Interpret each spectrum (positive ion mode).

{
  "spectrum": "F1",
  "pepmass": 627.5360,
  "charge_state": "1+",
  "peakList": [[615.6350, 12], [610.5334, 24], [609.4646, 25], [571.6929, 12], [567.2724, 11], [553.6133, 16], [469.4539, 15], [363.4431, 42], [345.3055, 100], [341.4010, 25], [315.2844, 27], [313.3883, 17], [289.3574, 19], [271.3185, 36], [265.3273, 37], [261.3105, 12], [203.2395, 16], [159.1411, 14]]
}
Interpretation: Best ion formula, uncertain: C41H71O4+. Much of the strong signal is not assigned to this ion. Eluted at 47.3 min.

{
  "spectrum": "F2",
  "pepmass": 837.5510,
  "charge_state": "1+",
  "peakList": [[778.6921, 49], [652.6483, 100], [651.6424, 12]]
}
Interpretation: Best ion formula, uncertain: C43H82O13P+. Another ion of the same compound would help confirm this. Much of the strong signal is not assigned to this ion. Eluted at 47.6 min.

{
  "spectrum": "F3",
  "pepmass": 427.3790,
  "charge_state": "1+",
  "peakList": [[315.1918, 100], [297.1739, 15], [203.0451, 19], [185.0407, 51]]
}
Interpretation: Composition C26H51O4+; not identified further. This scan alone may not settle the call. Much of the strong signal is not assigned to this ion. Eluted at 47.2 min.

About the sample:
Organism or sample type: Homo sapiens
Instrument: LTQ Orbitrap Velos
Preparation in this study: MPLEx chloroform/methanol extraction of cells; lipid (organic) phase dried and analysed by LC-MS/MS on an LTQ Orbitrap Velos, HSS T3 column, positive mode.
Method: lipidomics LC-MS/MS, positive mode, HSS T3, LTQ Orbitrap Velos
Material: primary lung fibroblasts
Treatment: mock infection (no virus)
Time: 36 h
Dataset: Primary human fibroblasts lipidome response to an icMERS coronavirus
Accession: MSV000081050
